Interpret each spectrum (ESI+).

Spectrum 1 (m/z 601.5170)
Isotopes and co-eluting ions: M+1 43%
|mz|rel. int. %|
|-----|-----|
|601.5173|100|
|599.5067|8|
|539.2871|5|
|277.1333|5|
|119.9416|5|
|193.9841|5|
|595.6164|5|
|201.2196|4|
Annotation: Ion formula probably C39H69O4+. A better scan would help confirm this. Retention 17.9 min. Collision energy 25.

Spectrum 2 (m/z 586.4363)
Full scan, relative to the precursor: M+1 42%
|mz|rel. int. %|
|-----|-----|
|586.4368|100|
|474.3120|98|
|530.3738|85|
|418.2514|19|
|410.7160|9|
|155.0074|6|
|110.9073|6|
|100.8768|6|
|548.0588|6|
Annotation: Ion C36H61NO3P+, likely [M+H]+ of C36H60NO3P; structure open. Class: Benzene and substituted derivatives. A better scan would help confirm this. Confidence 0.77. Retention 18.0 min. Collision energy 25.
Possible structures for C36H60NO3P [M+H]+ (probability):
  0.09 CCCCN(CCCC)P(=O)(Oc1ccc(C(C)(C)C)cc1C(C)(C)C)Oc1ccc(C(C)(C)C)cc1C(C)(C)C (in silico)
  0.03 CC(C)(C)c1cc(C(C)(C)C)c(OP(N)(=O)Oc2c(C(C)(C)C)cc(C(C)(C)C)cc2C(C)(C)C)c(C(C)(C)C)c1 (in silico)
  0.88 something else
Peak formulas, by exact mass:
  586.4368 = precursor
  530.3738 = C32H53NO3P+
  474.3120 = C28H45NO3P+

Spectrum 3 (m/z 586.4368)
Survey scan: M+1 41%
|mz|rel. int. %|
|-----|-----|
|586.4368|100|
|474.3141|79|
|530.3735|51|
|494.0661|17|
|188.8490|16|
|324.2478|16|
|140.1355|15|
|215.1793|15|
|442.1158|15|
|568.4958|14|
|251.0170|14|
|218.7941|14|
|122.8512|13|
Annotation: Ion formula probably C36H61NO3P+. A better scan would help confirm this. Retention 18.0 min. Collision energy 25.

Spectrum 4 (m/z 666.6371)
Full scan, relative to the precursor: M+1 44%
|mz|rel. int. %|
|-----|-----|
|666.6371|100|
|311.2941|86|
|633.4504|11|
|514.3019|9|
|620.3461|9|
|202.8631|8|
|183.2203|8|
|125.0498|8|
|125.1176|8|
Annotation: Ion formula probably C42H84NO4+. A better scan would help confirm this. Retention 18.2 min. Collision energy 25.

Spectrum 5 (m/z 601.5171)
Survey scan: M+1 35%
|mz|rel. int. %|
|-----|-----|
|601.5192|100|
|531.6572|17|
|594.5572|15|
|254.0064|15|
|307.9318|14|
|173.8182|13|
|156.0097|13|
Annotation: Reads as inorganic or metal-containing ion. Confidence 0.65. Retention 18.3 min. Collision energy 25.

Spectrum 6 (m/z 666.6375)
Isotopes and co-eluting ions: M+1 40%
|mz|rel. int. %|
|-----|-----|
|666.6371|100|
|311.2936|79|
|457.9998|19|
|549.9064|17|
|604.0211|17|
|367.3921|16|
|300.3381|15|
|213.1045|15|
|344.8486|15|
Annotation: Ion formula probably C42H84NO4+. Retention 18.3 min. Collision energy 25.

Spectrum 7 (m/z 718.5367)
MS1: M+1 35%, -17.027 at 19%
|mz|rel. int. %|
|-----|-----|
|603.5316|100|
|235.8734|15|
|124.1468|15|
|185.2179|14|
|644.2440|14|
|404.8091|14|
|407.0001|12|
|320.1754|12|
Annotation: Ion formula probably C39H77NO8P+. Confidence 0.82. Retention 18.8 min. Collision energy 25.

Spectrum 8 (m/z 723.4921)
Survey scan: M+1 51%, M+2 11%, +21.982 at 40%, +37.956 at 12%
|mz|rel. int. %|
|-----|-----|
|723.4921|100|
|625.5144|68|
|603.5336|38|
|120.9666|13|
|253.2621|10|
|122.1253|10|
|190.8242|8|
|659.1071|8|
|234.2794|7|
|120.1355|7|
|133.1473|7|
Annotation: Ion formula probably C39H73NaO8P+. A better scan would help confirm this. Retention 19.0 min. Collision energy 25.

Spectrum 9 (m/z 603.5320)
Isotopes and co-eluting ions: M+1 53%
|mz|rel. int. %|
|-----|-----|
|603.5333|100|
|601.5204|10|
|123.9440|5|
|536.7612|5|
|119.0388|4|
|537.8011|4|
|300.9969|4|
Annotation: Reads as inorganic or metal-containing ion. Confidence 0.65. Retention 19.1 min. Collision energy 25.

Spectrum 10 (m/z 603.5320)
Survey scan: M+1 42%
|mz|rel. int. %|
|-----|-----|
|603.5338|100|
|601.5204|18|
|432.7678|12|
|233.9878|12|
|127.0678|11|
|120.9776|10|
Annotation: Reads as inorganic or metal-containing ion. Confidence 0.65. Retention 19.5 min. Collision energy 25.

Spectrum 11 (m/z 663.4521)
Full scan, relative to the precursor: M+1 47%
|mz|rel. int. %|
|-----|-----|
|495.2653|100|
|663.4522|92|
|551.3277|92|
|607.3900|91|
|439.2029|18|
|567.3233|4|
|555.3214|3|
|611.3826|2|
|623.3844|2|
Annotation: Composition C42H64O4P+; not identified further. Retention 19.7 min. Collision energy 25.

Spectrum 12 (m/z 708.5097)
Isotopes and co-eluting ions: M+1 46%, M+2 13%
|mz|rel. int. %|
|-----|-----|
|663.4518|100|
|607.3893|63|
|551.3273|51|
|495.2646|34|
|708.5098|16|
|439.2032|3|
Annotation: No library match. Ranked ion formulas (unconfirmed): C44H71NO4P+, score 0.21. Retention 19.7 min. Collision energy 25.

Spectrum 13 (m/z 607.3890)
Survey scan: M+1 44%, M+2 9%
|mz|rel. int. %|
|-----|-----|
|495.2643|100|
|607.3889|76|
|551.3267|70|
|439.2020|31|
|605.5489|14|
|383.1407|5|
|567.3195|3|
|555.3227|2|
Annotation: Ion C38H56O4P+, likely [M+H]+ of C38H55O4P; structure open. Confidence 0.87. Retention 19.8 min. Collision energy 25.
Possible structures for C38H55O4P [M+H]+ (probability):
  0.16 CC(C)(C)c1ccc(OP(=O)(Oc2ccc(C(C)(C)C)cc2C(C)(C)C)Oc2ccc(C(C)(C)C)cc2C(C)(C)C)cc1 (in silico)
  0.04 (2-tert-butylphenyl) bis(2,4-ditert-butylphenyl) phosphate, CC(C)(C)c1ccc(OP(=O)(Oc2ccccc2C(C)(C)C)Oc2ccc(C(C)(C)C)cc2C(C)(C)C)c(C(C)(C)C)c1
  0.80 something else
Peak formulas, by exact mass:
  607.3889 = precursor
  551.3267 = C34H48O4P+
  495.2643 = C30H40O4P+
  439.2020 = C26H32O4P+

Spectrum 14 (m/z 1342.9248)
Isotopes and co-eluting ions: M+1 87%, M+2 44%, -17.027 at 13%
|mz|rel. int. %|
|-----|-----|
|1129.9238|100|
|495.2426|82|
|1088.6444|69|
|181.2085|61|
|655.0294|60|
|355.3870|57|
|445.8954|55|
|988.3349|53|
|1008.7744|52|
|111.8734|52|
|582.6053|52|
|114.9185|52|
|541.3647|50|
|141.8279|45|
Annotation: Ion formula probably C84H130NO8P2+. This ion alone may not settle the call. Much of the strong signal is not assigned to this ion. Retention 19.8 min. Collision energy 25.

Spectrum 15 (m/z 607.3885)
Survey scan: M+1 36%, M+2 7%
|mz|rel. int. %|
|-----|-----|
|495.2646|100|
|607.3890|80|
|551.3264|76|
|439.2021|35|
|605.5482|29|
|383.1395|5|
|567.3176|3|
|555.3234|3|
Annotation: Ion C38H56O4P+, likely [M+H]+ of C38H55O4P; structure open. A better scan would help confirm this. Confidence 0.82. Retention 19.9 min. Collision energy 25.
Possible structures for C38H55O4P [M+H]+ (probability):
  0.13 CC(C)(C)c1ccc(OP(=O)(Oc2ccc(C(C)(C)C)cc2C(C)(C)C)Oc2ccc(C(C)(C)C)cc2C(C)(C)C)cc1 (in silico)
  0.03 (2-tert-butylphenyl) bis(2,4-ditert-butylphenyl) phosphate, CC(C)(C)c1ccc(OP(=O)(Oc2ccccc2C(C)(C)C)Oc2ccc(C(C)(C)C)cc2C(C)(C)C)c(C(C)(C)C)c1
  0.84 something else
Peak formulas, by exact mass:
  607.3890 = precursor
  551.3264 = C34H48O4P+
  495.2646 = C30H40O4P+
  439.2021 = C26H32O4P+
  383.1395 = C22H24O4P+

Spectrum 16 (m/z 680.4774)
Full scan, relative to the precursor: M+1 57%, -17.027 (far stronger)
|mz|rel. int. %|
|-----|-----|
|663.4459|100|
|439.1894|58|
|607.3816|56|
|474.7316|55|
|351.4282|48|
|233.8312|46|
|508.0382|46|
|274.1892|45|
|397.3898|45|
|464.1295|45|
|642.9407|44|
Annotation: Ion formula probably C42H67NO4P+. A better scan would help confirm this. Much of the strong signal is not assigned to this ion. Retention 19.9 min. Collision energy 25.

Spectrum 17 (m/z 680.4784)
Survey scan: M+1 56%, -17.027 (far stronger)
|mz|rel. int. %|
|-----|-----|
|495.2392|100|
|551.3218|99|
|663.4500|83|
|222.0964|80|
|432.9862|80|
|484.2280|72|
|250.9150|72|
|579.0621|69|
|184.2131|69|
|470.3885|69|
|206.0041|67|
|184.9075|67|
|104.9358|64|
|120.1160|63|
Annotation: Ion formula probably C42H67NO4P+. A better scan would help confirm this. Much of the strong signal is not assigned to this ion. Retention 19.9 min. Collision energy 25.

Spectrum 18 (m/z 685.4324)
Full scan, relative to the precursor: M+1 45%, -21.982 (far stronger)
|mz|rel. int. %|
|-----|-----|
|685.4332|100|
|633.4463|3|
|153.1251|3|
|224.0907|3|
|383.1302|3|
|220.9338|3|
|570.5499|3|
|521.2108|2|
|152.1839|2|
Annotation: Ion formula probably C42H63NaO4P+. This ion alone may not settle the call. Retention 20.0 min. Collision energy 25.

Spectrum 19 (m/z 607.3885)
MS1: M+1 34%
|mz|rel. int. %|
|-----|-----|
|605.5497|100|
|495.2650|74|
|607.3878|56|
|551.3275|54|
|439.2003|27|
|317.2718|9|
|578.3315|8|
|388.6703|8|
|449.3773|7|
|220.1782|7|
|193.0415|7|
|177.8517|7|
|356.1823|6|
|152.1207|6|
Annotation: Ion formula probably C38H56O4P+. A better scan would help confirm this. Retention 20.1 min. Collision energy 25.

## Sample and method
Sample origin: Hevea brasiliensis
MS platform: Thermo LTQ XL
Study design: Latex lipidomes of six Hevea species and varieties were compared to find lipid differences that may underlie latex properties. H. brasiliensis was compared with related Hevea species, using three biological replicates per sample.
Sample metadata: strain: RRIM 600; method: positive mode, reversed phase C18; material: latex; chromatography: Reversed phase; CERI L-column3 C18 Metal-Free column (100 x 2mm, 2µm); sample source: Latex
Title: Comprehensive lipidomic analysis of six Hevea species and varieties related to latex biosynthesis
